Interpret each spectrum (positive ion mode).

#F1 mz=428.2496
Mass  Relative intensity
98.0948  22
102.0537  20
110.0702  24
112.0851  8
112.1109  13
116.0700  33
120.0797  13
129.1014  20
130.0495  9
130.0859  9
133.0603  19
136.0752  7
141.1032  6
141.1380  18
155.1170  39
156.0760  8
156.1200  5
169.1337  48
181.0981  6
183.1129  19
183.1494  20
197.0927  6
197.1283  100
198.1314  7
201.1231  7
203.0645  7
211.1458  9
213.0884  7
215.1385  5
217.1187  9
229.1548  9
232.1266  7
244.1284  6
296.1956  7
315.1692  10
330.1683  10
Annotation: C19H34N5O6+; most likely C19H33N5O6 as [M+H]+. No structure assigned. This scan alone may not settle the call. Confidence 0.86. RT 224 s.
Peak formulas, by exact mass: m/z 315.1692 C18H23N2O3+; m/z 296.1956 C15H26N3O3+; m/z 244.1284 C10H18N3O4+; m/z 232.1266 C9H18N3O4+; m/z 215.1385 C10H19N2O3+; m/z 211.1458 C16H19+; m/z 203.0645 C7H11N2O5+; m/z 201.1231 C9H17N2O3+; m/z 197.1283 C10H17N2O2+; m/z 183.1494 C10H19N2O+; m/z 183.1129 C9H15N2O2+; m/z 169.1337 C9H17N2O+; m/z 156.0760 C6H10N3O2+; m/z 155.1170 C8H15N2O+; m/z 141.1380 C8H17N2+; m/z 141.1032 C7H13N2O+; m/z 136.0752 C8H10NO+; m/z 133.0603 C4H9N2O3+; m/z 130.0859 C6H12NO2+; m/z 130.0495 C5H8NO3+; m/z 129.1014 C6H13N2O+; m/z 116.0700 C5H10NO2+; m/z 112.1109 C7H14N+; m/z 112.0851 C5H10N3+; m/z 110.0702 C5H8N3+; m/z 102.0537 C4H8NO2+; m/z 98.0948 C6H12N+

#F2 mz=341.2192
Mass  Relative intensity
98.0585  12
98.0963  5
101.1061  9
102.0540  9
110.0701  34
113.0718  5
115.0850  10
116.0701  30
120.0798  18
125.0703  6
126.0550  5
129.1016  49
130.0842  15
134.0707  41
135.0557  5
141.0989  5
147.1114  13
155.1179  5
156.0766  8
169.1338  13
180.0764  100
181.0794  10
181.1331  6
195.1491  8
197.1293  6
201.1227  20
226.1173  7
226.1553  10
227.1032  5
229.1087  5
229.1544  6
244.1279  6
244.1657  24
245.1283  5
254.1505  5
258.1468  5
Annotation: Best ion formula, uncertain: C16H29N4O4+. This scan alone may not settle the call. Confidence 0.58. RT 217 s.
Structure candidates for C16H28N4O4 [M+H]+, most likely first: 0.24 Pro-Lys-Pro, NCCCCC(NC(=O)C1CCCN1)C(=O)N1CCCC1C(=O)O; 0.03 prolylprolyllysine, NCCCCC(NC(=O)C1CCCN1C(=O)C1CCCN1)C(=O)O; 0.73 not listed
Peak formulas, by exact mass: m/z 254.1505 C12H20N3O3+; m/z 245.1283 C14H17N2O2+; m/z 244.1657 C11H22N3O3+; m/z 244.1279 C10H18N3O4+; m/z 229.1544 C11H21N2O3+; m/z 227.1032 C10H15N2O4+; m/z 226.1553 C11H20N3O2+; m/z 226.1173 C10H16N3O3+; m/z 201.1227 C9H17N2O3+; m/z 195.1491 C11H19N2O+; m/z 181.1331 C10H17N2O+; m/z 180.0764 C8H10N3O2+; m/z 169.1338 C9H17N2O+; m/z 156.0766 C6H10N3O2+; m/z 155.1179 C8H15N2O+; m/z 147.1114 C6H15N2O2+; m/z 135.0557 C7H7N2O+; m/z 134.0707 C7H8N3+; m/z 129.1016 C6H13N2O+; m/z 126.0550 C6H8NO2+; m/z 125.0703 C6H9N2O+; m/z 116.0701 C5H10NO2+; m/z 115.0850 C5H11N2O+; m/z 113.0718 C5H9N2O+; m/z 110.0701 C5H8N3+; m/z 102.0540 C4H8NO2+; m/z 101.1061 C5H13N2+; m/z 98.0963 C6H12N+; m/z 98.0585 C5H8NO+

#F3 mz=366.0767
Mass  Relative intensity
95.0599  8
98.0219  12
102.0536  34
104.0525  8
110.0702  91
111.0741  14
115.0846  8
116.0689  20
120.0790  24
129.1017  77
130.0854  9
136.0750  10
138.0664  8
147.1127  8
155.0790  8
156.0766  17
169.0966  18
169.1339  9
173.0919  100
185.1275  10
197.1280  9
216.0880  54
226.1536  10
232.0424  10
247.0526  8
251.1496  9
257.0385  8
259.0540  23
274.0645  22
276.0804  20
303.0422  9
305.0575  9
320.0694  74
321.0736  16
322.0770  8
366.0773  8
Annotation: Neutral losses: CH2O2 to 320.0694. By mass alone: 116.0689 C5H10NO2+, 115.0846 C5H11N2O+, 102.0536 C4H8NO2+. Candidate ion formulas, none certain: C12H20N3O6S2+, score 0.36. RT 227 s.

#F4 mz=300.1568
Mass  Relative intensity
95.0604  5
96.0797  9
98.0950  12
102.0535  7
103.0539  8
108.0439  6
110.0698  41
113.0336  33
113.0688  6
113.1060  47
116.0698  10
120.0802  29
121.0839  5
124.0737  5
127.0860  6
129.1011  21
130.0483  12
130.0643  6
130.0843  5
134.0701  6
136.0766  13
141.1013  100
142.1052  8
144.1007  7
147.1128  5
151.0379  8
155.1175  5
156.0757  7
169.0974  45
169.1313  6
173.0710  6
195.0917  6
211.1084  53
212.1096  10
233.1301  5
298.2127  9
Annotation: By mass alone: 116.0698 C5H10NO2+, 113.1060 C6H13N2+, 102.0535 C4H8NO2+, 98.0950 C6H12N+, 95.0604 C5H7N2+. RT 219 s.

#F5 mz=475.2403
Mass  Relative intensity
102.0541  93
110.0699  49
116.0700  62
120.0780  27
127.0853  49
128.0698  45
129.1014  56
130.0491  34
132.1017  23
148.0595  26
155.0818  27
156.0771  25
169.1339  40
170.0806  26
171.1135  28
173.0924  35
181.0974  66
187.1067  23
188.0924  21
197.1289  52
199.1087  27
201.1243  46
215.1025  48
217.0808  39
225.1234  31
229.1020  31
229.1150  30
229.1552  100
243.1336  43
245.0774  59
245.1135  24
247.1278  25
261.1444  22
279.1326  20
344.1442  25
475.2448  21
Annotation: C20H35N4O9+; most likely C20H34N4O9 as [M+H]+. No structure assigned. This scan alone may not settle the call. Confidence 0.90. RT 214 s.
Peak formulas, by exact mass: m/z 279.1326 C14H19N2O4+; m/z 247.1278 C10H19N2O5+; m/z 243.1336 C11H19N2O4+; m/z 217.0808 C8H13N2O5+; m/z 215.1025 C9H15N2O4+; m/z 197.1289 C10H17N2O2+; m/z 188.0924 C8H14NO4+; m/z 187.1067 C8H15N2O3+; m/z 181.0974 C9H13N2O2+; m/z 173.0924 C7H13N2O3+; m/z 171.1135 C8H15N2O2+; m/z 170.0806 C8H12NO3+; m/z 169.1339 C9H17N2O+; m/z 155.0818 C7H11N2O2+; m/z 148.0595 C5H10NO4+; m/z 132.1017 C6H14NO2+; m/z 130.0491 C5H8NO3+; m/z 129.1014 C6H13N2O+; m/z 128.0698 C6H10NO2+; m/z 127.0853 C6H11N2O+; m/z 116.0700 C5H10NO2+; m/z 110.0699 C5H8N3+; m/z 102.0541 C4H8NO2+

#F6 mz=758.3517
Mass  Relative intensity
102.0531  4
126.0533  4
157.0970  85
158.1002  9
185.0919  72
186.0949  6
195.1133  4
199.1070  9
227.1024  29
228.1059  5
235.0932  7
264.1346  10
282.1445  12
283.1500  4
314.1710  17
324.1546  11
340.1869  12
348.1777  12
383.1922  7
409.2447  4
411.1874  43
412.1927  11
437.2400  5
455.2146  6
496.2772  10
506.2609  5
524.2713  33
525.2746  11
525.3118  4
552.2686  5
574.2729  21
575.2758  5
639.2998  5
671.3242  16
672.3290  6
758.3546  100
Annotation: Best ion formula, uncertain: C32H52N7O14+. Confidence 0.68. RT 232 s.
Peak formulas, by exact mass: m/z 758.3546 C32H52N7O14+ precursor; m/z 671.3242 C29H47N6O12+; m/z 199.1070 C9H15N2O3+; m/z 195.1133 C10H15N2O2+; m/z 185.0919 C8H13N2O3+; m/z 157.0970 C7H13N2O2+

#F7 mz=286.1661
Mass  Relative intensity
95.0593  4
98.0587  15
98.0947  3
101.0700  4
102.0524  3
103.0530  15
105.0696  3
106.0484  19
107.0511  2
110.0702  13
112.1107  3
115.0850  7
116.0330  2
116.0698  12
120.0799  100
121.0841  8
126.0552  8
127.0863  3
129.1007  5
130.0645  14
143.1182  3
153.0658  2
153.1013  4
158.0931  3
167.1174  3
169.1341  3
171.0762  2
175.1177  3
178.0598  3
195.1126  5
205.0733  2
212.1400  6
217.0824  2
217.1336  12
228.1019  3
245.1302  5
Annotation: By mass alone: 116.0698 C5H10NO2+, 115.0850 C5H11N2O+, 106.0484 C3H8NO3+. RT 209 s.

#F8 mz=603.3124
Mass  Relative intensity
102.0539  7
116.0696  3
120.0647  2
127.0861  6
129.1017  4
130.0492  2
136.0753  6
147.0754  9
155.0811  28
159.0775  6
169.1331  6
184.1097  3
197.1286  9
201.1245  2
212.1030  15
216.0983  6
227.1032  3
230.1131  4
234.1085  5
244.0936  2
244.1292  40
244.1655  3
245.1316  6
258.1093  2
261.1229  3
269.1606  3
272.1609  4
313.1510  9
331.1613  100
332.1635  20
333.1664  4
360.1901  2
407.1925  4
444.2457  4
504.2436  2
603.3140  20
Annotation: C29H43N6O8+; most likely C29H42N6O8 as [M+H]+. No structure assigned. Confidence 0.89. RT 228 s.
Structure candidates for C29H42N6O8 [M+H]+, most likely first: 0.43 CC(C)C(N)C(=O)N1CCCC1C(=O)NC(Cc1ccc(O)cc1)C(=O)N1CCCC1C(=O)NC(CCC(N)=O)C(=O)O; 0.57 not listed
Peak formulas, by exact mass: m/z 603.3140 C29H43N6O8+ precursor; m/z 212.1030 C9H14N3O3+; m/z 197.1286 C10H17N2O2+; m/z 169.1331 C9H17N2O+; m/z 155.0811 C7H11N2O2+; m/z 147.0754 C5H11N2O3+; m/z 136.0753 C8H10NO+; m/z 129.1017 C6H13N2O+; m/z 127.0861 C6H11N2O+; m/z 102.0539 C4H8NO2+

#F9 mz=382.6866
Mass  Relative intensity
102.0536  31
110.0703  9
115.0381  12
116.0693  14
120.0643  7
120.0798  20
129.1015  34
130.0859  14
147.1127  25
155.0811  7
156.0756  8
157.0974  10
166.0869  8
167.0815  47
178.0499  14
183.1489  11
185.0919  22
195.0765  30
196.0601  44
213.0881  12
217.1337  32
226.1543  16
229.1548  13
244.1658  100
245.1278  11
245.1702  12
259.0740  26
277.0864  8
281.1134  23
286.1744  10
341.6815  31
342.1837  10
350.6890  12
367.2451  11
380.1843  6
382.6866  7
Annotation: By mass alone: 120.0643 C4H10NO3+, 116.0693 C5H10NO2+, 102.0536 C4H8NO2+. RT 223 s.

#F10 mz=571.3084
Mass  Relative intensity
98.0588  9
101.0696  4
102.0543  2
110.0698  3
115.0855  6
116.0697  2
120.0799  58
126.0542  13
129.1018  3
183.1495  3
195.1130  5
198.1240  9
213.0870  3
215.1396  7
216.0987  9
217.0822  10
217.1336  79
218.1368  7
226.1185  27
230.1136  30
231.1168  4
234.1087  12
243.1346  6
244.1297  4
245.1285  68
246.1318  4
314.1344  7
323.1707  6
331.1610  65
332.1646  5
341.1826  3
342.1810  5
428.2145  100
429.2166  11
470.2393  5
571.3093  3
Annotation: [M+H]+ of C25H42N6O9; a weak lead is CCC(C)C(NC(=O)C(N)CCC(=O)O)C(=O)NC(C(=O)N1CCCC1C(=O)NC(CC(N)=O)C(=O)O)C(C)C or something close to it. This scan alone may not settle the call. Confidence 0.50. RT 220 s.
Structure candidates for C25H42N6O9 [M+H]+, most likely first: 0.11 CCC(C)C(NC(=O)C(N)CCC(=O)O)C(=O)NC(C(=O)N1CCCC1C(=O)NC(CC(N)=O)C(=O)O)C(C)C; 0.89 not listed
Peak formulas, by exact mass: m/z 571.3093 C25H43N6O9+ precursor; m/z 226.1185 C10H16N3O3+; m/z 217.1336 C13H17N2O+; m/z 195.1130 C10H15N2O2+; m/z 126.0542 C6H8NO2+; m/z 115.0855 C5H11N2O+; m/z 101.0696 C4H9N2O+; m/z 98.0588 C5H8NO+

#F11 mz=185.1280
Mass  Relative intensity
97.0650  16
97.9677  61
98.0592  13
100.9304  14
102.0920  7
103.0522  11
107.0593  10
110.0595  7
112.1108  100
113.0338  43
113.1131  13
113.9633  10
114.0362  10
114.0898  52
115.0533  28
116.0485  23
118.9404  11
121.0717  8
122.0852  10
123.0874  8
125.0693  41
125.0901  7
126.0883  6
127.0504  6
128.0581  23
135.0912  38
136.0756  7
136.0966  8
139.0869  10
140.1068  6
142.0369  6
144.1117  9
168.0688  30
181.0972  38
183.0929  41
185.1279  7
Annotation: C9H17N2O2+; most likely C9H16N2O2 as [M+H]+. No structure assigned. This scan alone may not settle the call. Confidence 0.77. RT 213 s.
Peak formulas, by exact mass: m/z 185.1279 C9H17N2O2+ precursor; m/z 140.1068 C8H14NO+; m/z 139.0869 C7H11N2O+; m/z 136.0756 C8H10NO+; m/z 135.0912 C8H11N2+; m/z 127.0504 C5H7N2O2+; m/z 125.0693 C6H9N2O+; m/z 114.0898 C6H12NO+; m/z 113.0338 C4H5N2O2+; m/z 112.1108 C7H14N+; m/z 110.0595 C6H8NO+; m/z 107.0593 C6H7N2+; m/z 103.0522 C8H7+; m/z 102.0920 C5H12NO+; m/z 98.0592 C5H8NO+; m/z 97.0650 C6H9O+

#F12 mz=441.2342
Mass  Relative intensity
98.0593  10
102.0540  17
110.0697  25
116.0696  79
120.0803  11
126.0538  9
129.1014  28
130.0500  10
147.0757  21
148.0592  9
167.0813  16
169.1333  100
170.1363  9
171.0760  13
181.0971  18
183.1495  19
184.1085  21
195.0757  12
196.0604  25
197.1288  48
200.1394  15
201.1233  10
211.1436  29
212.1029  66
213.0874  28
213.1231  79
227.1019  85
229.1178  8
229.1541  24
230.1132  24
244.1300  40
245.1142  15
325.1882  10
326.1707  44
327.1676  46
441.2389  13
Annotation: C20H33N4O7+; most likely C20H32N4O7 as [M+H]+. No structure assigned. This scan alone may not settle the call. Confidence 0.91. RT 217 s.
Peak formulas, by exact mass: m/z 326.1707 C15H24N3O5+; m/z 325.1882 C15H25N4O4+; m/z 230.1132 C9H16N3O4+; m/z 229.1541 C11H21N2O3+; m/z 229.1178 C10H17N2O4+; m/z 227.1019 C10H15N2O4+; m/z 213.1231 C10H17N2O3+; m/z 212.1029 C9H14N3O3+; m/z 211.1436 C11H19N2O2+; m/z 201.1233 C9H17N2O3+; m/z 200.1394 C9H18N3O2+; m/z 197.1288 C10H17N2O2+; m/z 196.0604 C9H10NO4+; m/z 195.0757 C9H11N2O3+; m/z 183.1495 C10H19N2O+; m/z 181.0971 C9H13N2O2+; m/z 171.0760 C7H11N2O3+; m/z 169.1333 C9H17N2O+; m/z 167.0813 C8H11N2O2+; m/z 148.0592 C5H10NO4+; m/z 147.0757 C5H11N2O3+; m/z 130.0500 C5H8NO3+; m/z 129.1014 C6H13N2O+; m/z 126.0538 C6H8NO2+; m/z 116.0696 C5H10NO2+; m/z 110.0697 C5H8N3+; m/z 102.0540 C4H8NO2+; m/z 98.0593 C5H8NO+

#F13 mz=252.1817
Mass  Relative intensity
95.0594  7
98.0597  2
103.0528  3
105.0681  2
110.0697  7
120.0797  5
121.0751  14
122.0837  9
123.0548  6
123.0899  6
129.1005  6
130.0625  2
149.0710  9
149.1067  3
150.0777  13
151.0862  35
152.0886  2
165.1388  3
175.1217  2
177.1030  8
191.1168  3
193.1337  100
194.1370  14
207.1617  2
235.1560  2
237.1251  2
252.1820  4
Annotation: No confident match or formula. RT 222 s.

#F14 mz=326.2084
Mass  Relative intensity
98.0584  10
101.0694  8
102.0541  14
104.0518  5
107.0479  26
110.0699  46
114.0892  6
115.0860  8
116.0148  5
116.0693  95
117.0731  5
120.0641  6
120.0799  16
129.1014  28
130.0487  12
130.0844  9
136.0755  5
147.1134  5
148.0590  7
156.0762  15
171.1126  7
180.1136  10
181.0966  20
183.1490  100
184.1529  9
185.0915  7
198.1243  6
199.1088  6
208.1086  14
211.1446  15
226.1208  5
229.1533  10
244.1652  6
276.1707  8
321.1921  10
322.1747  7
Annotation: C16H28N3O4+; most likely C16H27N3O4 as [M+H]+. No structure assigned. This scan alone may not settle the call. Confidence 0.72. RT 223 s.
Peak formulas, by exact mass: m/z 276.1707 C15H22N3O2+; m/z 244.1652 C11H22N3O3+; m/z 229.1533 C11H21N2O3+; m/z 226.1208 C15H16NO+; m/z 211.1446 C11H19N2O2+; m/z 185.0915 C8H13N2O3+; m/z 183.1490 C10H19N2O+; m/z 181.0966 C9H13N2O2+; m/z 171.1126 C8H15N2O2+; m/z 156.0762 C6H10N3O2+; m/z 148.0590 C5H10NO4+; m/z 147.1134 C6H15N2O2+; m/z 136.0755 C8H10NO+; m/z 130.0844 C6H12NO2+; m/z 130.0487 C5H8NO3+; m/z 129.1014 C6H13N2O+; m/z 120.0641 C4H10NO3+; m/z 116.0693 C5H10NO2+; m/z 115.0860 C5H11N2O+; m/z 114.0892 C6H12NO+; m/z 110.0699 C5H8N3+; m/z 107.0479 C7H7O+; m/z 102.0541 C4H8NO2+; m/z 101.0694 C4H9N2O+; m/z 98.0584 C5H8NO+

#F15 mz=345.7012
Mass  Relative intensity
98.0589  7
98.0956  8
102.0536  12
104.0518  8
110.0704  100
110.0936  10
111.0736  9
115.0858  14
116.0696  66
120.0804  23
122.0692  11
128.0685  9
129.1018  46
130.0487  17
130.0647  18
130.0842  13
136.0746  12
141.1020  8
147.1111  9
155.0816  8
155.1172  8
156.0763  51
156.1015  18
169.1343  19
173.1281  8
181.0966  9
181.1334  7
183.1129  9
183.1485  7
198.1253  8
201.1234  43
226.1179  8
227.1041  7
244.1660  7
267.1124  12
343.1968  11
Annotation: By mass alone: 116.0696 C5H10NO2+, 115.0858 C5H11N2O+, 102.0536 C4H8NO2+, 98.0956 C6H12N+. RT 227 s.

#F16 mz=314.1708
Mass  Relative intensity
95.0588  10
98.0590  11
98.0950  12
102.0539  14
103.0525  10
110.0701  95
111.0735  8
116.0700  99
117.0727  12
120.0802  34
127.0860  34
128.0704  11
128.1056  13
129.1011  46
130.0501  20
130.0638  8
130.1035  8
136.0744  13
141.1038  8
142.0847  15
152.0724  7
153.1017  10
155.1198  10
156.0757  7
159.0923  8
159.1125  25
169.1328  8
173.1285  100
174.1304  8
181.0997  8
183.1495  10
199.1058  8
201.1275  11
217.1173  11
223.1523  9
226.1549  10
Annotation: By mass alone: 116.0700 C5H10NO2+, 102.0539 C4H8NO2+, 98.0950 C6H12N+. RT 230 s.

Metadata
Organism: Photorhabdus or Xenorhabdus
MS platform: impact
Preparation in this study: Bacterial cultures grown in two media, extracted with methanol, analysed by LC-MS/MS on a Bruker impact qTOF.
Extract: methanol
Method: Bruker impact qTOF LC-MS/MS
Material: bacterial culture extract
Project: PhotoXeno Thai screen
Keywords: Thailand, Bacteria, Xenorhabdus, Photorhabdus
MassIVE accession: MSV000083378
